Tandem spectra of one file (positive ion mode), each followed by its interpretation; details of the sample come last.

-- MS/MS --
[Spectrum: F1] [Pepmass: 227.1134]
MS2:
70.066 13.7 C4H8N+
95.061 3.1
96.081 4.5 C6H10N+
110.072 46.1 C5H8N3+ histidine immonium
111.074 2.6
114.056 8.5 C5H8NO2+
114.091 4.4 C6H12NO+
116.071 2.6
122.072 6.7 C6H8N3+
124.075 5.2 C7H10NO+
142.086 100.0 C7H12NO2+ (C2H3N3O lost)
143.089 4.6
152.079 2.0
156.076 11.1 C6H10N3O2+ (*NC(Cc1cnc[nH]1)C(=O)O)
164.082 4.0
170.081 2.4
Assignment: [M+H]+ of C9H14N4O3, probably Carnosine, NCCC(=O)NC(Cc1cnc[nH]1)C(=O)O. Elutes at 0.3 min.
Candidates for C9H14N4O3 [M+H]+, with the chance of each: Carnosine, NCCC(=O)NC(Cc1cnc[nH]1)C(=O)O (82%); other (18%)

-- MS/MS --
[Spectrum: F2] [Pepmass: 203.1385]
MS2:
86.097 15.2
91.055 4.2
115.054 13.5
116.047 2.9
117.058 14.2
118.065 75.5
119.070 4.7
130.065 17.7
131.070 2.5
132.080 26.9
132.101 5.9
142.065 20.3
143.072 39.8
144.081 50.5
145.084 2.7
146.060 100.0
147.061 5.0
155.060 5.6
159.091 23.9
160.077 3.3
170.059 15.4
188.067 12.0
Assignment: Ion formula C9H19N2O3+; adduct and structure open. Some main peaks are unassigned, so the spectrum may be mixed. Elutes at 0.9 min.

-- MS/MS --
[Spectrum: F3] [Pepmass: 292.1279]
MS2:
84.044 13.8 C4H6NO+
102.056 2.1
103.054 8.6 C8H7+
107.050 4.0 C7H7O+
120.080 100.0 C8H10N+
121.084 3.3
130.049 5.5 C5H8NO3+
131.049 4.9 C9H7O+
149.059 2.5
166.086 10.2 C9H12NO2+
186.091 14.8 C12H12NO+
232.095 9.1 C13H14NO3+ (CH4N2O lost)
Assignment: Ion formula C14H18N3O4+; adduct and structure open. Class: Carboxylic acids and derivatives. This scan alone may not settle the call. Elutes at 1.6 min.
Candidates for C14H17N3O4 [M+H]+, with the chance of each: NC(CO)C(=O)NC(Cc1c[nH]c2ccccc12)C(=O)O (30%); Trp-Ser, NC(Cc1c[nH]c2ccccc12)C(=O)NC(CO)C(=O)O (3%); other (67%)

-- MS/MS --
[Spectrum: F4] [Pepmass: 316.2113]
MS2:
81.070 11.3 C6H9+
84.078 4.6
102.091 100.0 C5H12NO+
105.035 4.8 C7H5O+
115.039 11.2 C5H7O3+
123.116 47.4 C9H15+
124.122 4.5
128.102 5.0
129.107 4.4
149.058 15.4 C9H9O2+
159.114 6.0
316.211 11.1 C16H30NO5+ (precursor)
Assignment: Ion C16H30NO5+, likely [M+H]+ of C16H29NO5; structure open. Class: Fatty Acyls. Elutes at 2.6 min.
Candidates for C16H29NO5 [M+H]+, with the chance of each: COC(=O)CCC(=O)OCCN1C(C)(C)CC(O)CC1(C)C (11%); CC1(C)CC(OC(=O)CCCC(=O)O)CC(C)(C)N1CCO (in silico) (3%); COC(=O)CCC(=O)OC1CC(C)(C)N(CCO)C(C)(C)C1 (in silico) (3%); other (83%)

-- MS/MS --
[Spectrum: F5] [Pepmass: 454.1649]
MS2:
84.045 5.0 C4H6NO+
120.081 100.0 C8H10N+
121.084 5.1
129.105 4.9
160.080 12.6 C7H14NOS+
161.083 8.2
189.088 5.2 C7H13N2O4+
235.108 5.9 C12H15N2O3+
249.124 14.6
277.119 11.9 C14H17N2O4+
284.083 8.8
351.140 6.0 C17H23N2O4S+
Assignment: Ion C20H28N3O7S+, likely [M+H]+ of C20H27N3O7S; structure open. Elutes at 3.0 min.
Candidates for C20H27N3O7S [M+H]+, with the chance of each: C=CC[S+]([O-])CC(NC(=O)C(Cc1ccccc1)NC(=O)CCC(N)C(=O)O)C(=O)O (in silico) (16%); other (84%)

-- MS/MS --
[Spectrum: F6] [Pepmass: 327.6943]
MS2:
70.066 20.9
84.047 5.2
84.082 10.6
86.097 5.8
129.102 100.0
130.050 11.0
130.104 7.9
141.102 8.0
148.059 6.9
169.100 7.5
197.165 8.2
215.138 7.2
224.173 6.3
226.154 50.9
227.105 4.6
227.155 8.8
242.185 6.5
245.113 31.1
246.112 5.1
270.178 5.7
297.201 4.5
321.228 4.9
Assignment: Small ions: 86.097 C5H12N+, 84.082 C5H10N+, 70.066 C4H8N+. Commonly read as 70.066 (proline immonium), though other structures fit. No formula scored well. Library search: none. Elutes at 3.0 min.

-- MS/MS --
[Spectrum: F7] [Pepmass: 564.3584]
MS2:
84.080 30.4
86.097 20.5
89.061 65.2 C4H9O2+
102.055 20.0
114.056 12.0
129.102 87.2
131.073 11.2
133.086 100.0 C6H13O3+
169.097 13.3
171.076 18.9
177.112 30.1 C8H17O4+
186.123 29.5
215.140 14.8
227.108 10.2 C15H15O2+
239.150 17.0 C10H23O6+
240.136 20.5
243.097 26.3
257.155 14.8 C17H21O2+
372.187 11.1
427.197 11.2
429.239 12.2
547.326 15.7
Assignment: Ion formula C24H54NO13+; adduct and structure open. Class: Organooxygen compounds. This scan alone may not settle the call. Elutes at 3.8 min.

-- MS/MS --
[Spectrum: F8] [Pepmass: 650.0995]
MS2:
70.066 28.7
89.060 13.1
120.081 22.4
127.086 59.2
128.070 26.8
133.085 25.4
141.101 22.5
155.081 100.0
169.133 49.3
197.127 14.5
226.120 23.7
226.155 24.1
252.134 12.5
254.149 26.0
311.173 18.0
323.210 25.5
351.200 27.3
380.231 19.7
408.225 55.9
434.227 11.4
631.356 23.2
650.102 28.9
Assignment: Small ions: 89.060 C4H9O2+, 70.066 C4H8N+. Commonly read as 70.066 (proline immonium), though other structures fit. No formula scored well. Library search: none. Elutes at 3.9 min.

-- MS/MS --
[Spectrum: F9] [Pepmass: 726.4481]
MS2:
89.060 46.7 C4H9O2+
133.085 100.0 C6H13O3+
134.089 11.8
177.112 40.7 C8H17O4+
189.112 14.0 C9H17O4+
197.128 6.2
215.125 5.9
221.139 11.5 C10H21O5+
233.137 6.5 C11H21O5+
277.162 5.7 C13H25O6+
454.258 5.5
709.428 19.1 C31H65O17+ (NH3 lost)
710.423 9.6 C30H64NO17+ (CH4 lost)
711.424 6.9
726.448 13.4 C31H68NO17+ (precursor)
Assignment: Ion C31H68NO17+, likely [M+NH4]+ of C31H64O17; structure open. Elutes at 3.9 min.
Candidates for C31H64O17 [M+NH4]+, with the chance of each: OCCOCCOCCOCCOCCOCCOCCOCC(O)COCCOCCOCCOCCOCCOCCOCCO (in silico) (10%); other (90%)

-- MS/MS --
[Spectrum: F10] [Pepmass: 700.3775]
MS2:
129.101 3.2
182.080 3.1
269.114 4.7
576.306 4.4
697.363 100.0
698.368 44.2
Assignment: No formula scored well. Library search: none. Elutes at 3.9 min.

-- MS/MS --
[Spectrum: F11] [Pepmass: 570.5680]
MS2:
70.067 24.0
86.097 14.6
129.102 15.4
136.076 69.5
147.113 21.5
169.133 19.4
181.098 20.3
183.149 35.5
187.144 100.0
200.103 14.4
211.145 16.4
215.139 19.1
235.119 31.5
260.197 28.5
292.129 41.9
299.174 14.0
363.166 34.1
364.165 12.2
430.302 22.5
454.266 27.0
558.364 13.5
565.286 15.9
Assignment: Small ions: 86.097 C5H12N+. No formula scored well. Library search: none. Elutes at 4.0 min.

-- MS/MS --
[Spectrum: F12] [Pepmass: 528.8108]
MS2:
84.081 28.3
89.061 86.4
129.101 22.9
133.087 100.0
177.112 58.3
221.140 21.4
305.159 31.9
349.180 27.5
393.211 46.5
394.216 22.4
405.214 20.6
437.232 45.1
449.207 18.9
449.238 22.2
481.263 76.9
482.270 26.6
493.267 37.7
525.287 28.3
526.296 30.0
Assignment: Small ions: 89.061 C4H9O2+, 84.081 C5H10N+. Commonly read as 89.061 (polyethylene glycol unit), 84.081 (lysine or pipecolate immonium), though other structures fit. No formula scored well. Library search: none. Elutes at 4.3 min.

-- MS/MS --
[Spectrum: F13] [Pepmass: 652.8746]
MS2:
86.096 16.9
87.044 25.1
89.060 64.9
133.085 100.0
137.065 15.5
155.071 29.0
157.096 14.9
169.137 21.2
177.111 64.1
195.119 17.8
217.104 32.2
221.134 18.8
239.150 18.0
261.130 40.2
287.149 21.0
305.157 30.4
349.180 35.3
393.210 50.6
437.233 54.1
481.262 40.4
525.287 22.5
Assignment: Small ions: 89.060 C4H9O2+, 87.044 C4H7O2+, 86.096 C5H12N+. Commonly read as 89.060 (polyethylene glycol unit), 86.096 (leucine or isoleucine immonium), though other structures fit. No formula scored well. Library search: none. Elutes at 4.4 min.

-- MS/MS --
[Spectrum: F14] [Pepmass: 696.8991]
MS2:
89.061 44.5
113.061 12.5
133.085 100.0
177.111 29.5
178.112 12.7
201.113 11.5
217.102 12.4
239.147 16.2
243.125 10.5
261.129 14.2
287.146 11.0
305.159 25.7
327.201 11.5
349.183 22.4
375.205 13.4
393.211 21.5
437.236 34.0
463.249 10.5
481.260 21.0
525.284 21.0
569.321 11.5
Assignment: Small ions: 113.061 C6H9O2+, 89.061 C4H9O2+. Commonly read as 89.061 (polyethylene glycol unit), though other structures fit. No formula scored well. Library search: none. Elutes at 4.5 min.

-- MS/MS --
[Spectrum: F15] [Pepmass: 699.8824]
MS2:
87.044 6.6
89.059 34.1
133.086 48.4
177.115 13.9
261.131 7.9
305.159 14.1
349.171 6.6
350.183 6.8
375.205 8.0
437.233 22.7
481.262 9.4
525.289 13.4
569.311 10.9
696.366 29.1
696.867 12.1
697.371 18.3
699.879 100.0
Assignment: Small ions: 89.059 C4H9O2+, 87.044 C4H7O2+. Commonly read as 89.059 (polyethylene glycol unit), though other structures fit. No formula scored well. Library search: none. Elutes at 4.5 min.

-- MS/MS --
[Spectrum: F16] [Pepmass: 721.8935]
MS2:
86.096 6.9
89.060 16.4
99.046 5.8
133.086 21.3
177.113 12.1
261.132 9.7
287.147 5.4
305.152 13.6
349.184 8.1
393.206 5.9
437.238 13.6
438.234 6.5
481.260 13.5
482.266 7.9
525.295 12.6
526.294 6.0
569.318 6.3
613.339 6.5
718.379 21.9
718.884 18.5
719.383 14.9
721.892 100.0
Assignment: Small ions: 99.046 C5H7O2+, 89.060 C4H9O2+, 86.096 C5H12N+. Commonly read as 89.060 (polyethylene glycol unit), 86.096 (leucine or isoleucine immonium), though other structures fit. No formula scored well. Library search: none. Elutes at 4.5 min.

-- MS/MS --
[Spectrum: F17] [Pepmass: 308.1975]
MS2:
69.046 4.4 C3H5N2+
114.065 10.8 C4H8N3O+
126.066 12.0 C5H8N3O+
149.132 4.4 C11H17+
150.065 15.9 C7H8N3O+
151.070 5.3
152.081 16.1 C7H10N3O+
164.084 5.0
178.095 5.6
180.113 12.4 C9H14N3O+
191.152 6.6
234.197 9.8 C14H24N3+ (C2H2O3 lost)
262.192 100.0 C15H24N3O+ (CH2O2 lost)
263.194 17.8
280.198 7.8
281.208 4.3
308.194 17.5 C16H26N3O3+ (precursor)
Assignment: Ion C16H26N3O3+, likely [M+H]+ of C16H25N3O3; structure open. Elutes at 5.1 min.

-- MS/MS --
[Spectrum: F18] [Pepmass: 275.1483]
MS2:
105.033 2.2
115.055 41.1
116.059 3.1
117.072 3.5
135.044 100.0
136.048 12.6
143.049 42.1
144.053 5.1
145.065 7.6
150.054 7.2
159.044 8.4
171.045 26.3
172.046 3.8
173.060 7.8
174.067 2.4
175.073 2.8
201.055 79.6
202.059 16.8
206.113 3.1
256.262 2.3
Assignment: Best ion formula, uncertain: C16H20NO3+. What was isolated is the M+1 isotope of that ion. Elutes at 5.9 min.

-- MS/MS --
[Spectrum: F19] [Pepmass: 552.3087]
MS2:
120.967 6.5 C2H2O4P+
124.999 5.7
184.074 81.7
185.076 14.0
186.076 5.1
195.002 15.8 C3H9NaO6P+
366.309 4.8
389.306 22.1
390.312 4.0
411.278 4.0
429.294 5.2
473.345 6.2
491.253 10.6 C25H41NaO6P+ (C2H7NO lost)
492.258 5.7
507.210 4.4
509.267 100.0 C25H43NaO7P+ (C2H5N lost)
510.269 32.3
511.273 5.2
525.224 4.4
552.306 27.8 C27H48NNaO7P+ (precursor)
Assignment: A weak lead: LPE 22:4, C27H48NO7P, [M+Na]+. Elutes at 7.2 min.

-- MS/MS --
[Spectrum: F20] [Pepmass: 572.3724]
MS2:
86.097 2.9
104.107 14.4 C5H14NO+
146.984 2.1
184.074 100.0 C5H15NO4P+
185.077 4.8
554.364 3.6
572.373 26.1 C30H55NO7P+ (precursor)
Assignment: A weak lead: LPC 22:4, C30H54NO7P, [M+H]+. Elutes at 7.3 min.

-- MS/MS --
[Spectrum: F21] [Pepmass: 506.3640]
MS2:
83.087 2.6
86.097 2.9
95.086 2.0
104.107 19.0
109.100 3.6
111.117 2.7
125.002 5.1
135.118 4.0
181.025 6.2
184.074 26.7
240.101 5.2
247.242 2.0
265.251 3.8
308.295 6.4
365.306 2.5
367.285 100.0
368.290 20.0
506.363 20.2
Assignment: Ion formula C26H53NO6P+; adduct and structure open. Elutes at 7.4 min.

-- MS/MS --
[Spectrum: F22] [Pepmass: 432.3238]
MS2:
114.067 7.2 C4H8N3O+
126.068 4.3
152.083 6.0 C7H10N3O+
260.177 3.7
288.212 4.7
358.320 6.9 C23H40N3+ (C2H2O3 lost)
386.317 100.0 C24H40N3O+ (CH2O2 lost)
387.320 21.5
388.322 6.3
396.305 5.4 C25H38N3O+ (2 H2O lost)
414.314 87.3 C25H40N3O2+ (H2O lost)
415.318 25.7
416.320 3.8
429.322 25.3
430.323 14.8
432.323 48.5 C25H42N3O3+ (precursor)
Assignment: Best ion formula, uncertain: C25H42N3O3+. Elutes at 7.8 min.

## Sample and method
Source given for the study: food metagenome
Instrument: maXis
Sample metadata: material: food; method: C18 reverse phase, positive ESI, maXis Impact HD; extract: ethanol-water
Title: GFOP - Food - Plate1-26;28
